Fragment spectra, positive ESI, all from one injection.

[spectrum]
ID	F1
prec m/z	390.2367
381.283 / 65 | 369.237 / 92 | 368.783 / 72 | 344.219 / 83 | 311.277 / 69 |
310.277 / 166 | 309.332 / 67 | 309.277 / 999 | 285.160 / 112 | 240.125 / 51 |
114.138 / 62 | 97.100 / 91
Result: Losses from the precursor: SO3 to 310.277. Small ions: 97.100 C7H13+. Eluted at 7.5 min.

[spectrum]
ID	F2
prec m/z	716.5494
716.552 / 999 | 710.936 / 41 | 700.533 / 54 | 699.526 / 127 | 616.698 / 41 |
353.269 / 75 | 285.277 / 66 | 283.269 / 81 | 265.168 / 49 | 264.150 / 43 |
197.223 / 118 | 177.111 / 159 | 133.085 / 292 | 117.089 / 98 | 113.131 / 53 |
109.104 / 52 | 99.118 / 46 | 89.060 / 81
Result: Best ion formula, uncertain: C36H78NO12+. Eluted at 7.5 min.

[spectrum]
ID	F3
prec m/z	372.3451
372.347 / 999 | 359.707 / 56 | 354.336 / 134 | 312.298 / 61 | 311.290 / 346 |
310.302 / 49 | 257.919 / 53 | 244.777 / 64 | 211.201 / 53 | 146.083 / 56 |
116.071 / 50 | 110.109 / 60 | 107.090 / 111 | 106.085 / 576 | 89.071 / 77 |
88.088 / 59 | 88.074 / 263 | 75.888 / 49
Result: Best ion formula, uncertain: C22H46NO3+. Confidence 0.63. Eluted at 7.5 min.
Possible structures for C22H45NO3 [M+H]+ (probability): N,N-bis(2-hydroxyethyl)octadecanamide, CCCCCCCCCCCCCCCCCC(=O)N(CCO)CCO (0.44); none of these (0.56)
Annotated peaks: 88.074: C4H10NO+; 106.085: C4H12NO2+; 116.071: C5H10NO2+; 354.336: C22H44NO2+ loss of H2O; 372.347: C22H46NO3+ (precursor)

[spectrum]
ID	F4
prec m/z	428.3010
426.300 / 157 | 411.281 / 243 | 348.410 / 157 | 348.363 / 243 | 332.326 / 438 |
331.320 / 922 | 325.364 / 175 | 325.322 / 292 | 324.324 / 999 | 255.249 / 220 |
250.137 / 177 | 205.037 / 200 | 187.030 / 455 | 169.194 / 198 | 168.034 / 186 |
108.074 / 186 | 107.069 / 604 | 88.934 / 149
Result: Small ions: 169.194 C12H25+, 107.069 C4H11O3+. Eluted at 7.7 min.

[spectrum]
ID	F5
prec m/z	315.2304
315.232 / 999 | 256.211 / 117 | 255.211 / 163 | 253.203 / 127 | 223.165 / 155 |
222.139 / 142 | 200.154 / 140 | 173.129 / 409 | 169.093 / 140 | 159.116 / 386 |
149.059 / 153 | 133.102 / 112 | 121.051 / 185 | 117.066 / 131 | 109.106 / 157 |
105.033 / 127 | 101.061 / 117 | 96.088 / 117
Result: Best ion formula, uncertain: C21H31O2+. This scan alone may not settle the call. Much of the strong signal is not assigned to this ion. Eluted at 7.8 min.

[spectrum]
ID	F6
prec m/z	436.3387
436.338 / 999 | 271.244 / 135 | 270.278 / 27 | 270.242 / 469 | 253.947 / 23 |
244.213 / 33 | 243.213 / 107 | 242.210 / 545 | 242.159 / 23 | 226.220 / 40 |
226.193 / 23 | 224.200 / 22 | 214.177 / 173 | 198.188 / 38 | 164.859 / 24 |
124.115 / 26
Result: Not annotated. Eluted at 7.8 min.

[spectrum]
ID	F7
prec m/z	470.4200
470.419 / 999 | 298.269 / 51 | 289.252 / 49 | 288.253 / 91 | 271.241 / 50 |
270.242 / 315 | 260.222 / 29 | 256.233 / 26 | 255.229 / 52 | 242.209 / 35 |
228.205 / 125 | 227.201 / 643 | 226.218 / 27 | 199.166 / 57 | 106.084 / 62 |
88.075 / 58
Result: Best ion formula, uncertain: C28H56NO4+. This scan alone may not settle the call. Confidence 0.85. Eluted at 7.9 min.
Annotated peaks: 88.075: C4H10NO+; 226.218: C14H28NO+; 227.201: C14H27O2+; 260.222: C14H30NO3+; 270.242: C16H32NO2+; 288.253: C16H34NO3+; 470.419: C28H56NO4+ (precursor)

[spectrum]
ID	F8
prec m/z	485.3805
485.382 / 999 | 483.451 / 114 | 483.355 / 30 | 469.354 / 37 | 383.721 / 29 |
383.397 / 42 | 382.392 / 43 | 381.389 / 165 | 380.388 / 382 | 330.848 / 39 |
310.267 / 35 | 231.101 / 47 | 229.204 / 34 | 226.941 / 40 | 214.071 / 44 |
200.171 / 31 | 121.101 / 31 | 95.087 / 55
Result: Small ions: 121.101 C9H13+, 95.087 C7H11+. Eluted at 8.0 min.

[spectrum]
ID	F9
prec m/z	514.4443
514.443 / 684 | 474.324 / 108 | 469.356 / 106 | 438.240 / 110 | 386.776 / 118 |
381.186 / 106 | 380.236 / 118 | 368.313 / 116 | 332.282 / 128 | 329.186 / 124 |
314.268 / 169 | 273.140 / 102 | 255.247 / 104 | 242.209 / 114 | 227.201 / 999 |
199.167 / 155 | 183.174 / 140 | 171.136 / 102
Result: Tentative formulas, best first: C30H60NO5+, score 0.18. Eluted at 8.2 min.

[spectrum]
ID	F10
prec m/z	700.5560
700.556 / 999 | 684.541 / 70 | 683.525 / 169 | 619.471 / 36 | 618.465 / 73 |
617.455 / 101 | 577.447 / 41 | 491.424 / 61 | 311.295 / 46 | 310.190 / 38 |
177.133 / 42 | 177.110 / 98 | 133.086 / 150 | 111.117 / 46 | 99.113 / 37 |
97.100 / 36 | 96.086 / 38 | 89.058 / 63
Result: [M+NH4]+ of C36H74O11; a weak lead is CCCCCCCCCCCCCCCCOCCOCCOCCOCCOCCOCCOCCOCCOCCOCCO or something close to it. Eluted at 8.2 min.

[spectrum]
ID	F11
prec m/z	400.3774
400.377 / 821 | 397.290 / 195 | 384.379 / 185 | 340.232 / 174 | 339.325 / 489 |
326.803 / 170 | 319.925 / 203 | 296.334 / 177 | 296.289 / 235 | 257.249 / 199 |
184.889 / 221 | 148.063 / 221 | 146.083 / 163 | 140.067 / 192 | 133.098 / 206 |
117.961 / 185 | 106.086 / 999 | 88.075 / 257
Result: Best ion formula, uncertain: C24H50NO3+. Eluted at 8.2 min.

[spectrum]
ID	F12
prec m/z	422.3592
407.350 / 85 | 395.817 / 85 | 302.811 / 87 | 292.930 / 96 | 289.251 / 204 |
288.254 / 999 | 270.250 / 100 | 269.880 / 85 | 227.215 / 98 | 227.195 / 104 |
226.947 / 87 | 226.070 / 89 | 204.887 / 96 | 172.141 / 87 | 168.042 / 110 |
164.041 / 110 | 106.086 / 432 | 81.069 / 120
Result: Small ions: 106.086 C4H12NO2+. Eluted at 8.3 min.

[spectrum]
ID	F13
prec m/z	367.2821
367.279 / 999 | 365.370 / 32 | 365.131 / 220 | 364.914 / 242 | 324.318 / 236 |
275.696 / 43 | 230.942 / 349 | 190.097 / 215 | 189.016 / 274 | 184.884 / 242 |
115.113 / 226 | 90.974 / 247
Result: Best ion formula, uncertain: C20H40NaO4+. This ion alone may not settle the call. Eluted at 8.3 min.

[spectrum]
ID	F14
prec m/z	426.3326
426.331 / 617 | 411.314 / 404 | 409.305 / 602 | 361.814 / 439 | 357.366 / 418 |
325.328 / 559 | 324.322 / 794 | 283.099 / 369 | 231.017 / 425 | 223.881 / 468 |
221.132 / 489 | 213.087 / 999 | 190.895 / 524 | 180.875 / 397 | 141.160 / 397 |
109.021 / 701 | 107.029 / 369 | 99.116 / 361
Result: Losses from the precursor: NH3 to 409.305. Small ions: 99.116 C7H15+. Eluted at 8.6 min.

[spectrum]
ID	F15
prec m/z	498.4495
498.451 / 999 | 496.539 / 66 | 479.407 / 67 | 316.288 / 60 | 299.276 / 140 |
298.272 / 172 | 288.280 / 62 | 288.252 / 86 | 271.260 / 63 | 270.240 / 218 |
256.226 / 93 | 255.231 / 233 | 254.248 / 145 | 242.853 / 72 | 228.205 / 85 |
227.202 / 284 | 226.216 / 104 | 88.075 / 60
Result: Best ion formula, uncertain: C30H60NO4+. Eluted at 8.6 min.

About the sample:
Organism listed for the study: Homo sapiens
Acquired on: maXis
Method: UPLC-Q-TOF maXis positive mode
Material: personal beauty product
Title: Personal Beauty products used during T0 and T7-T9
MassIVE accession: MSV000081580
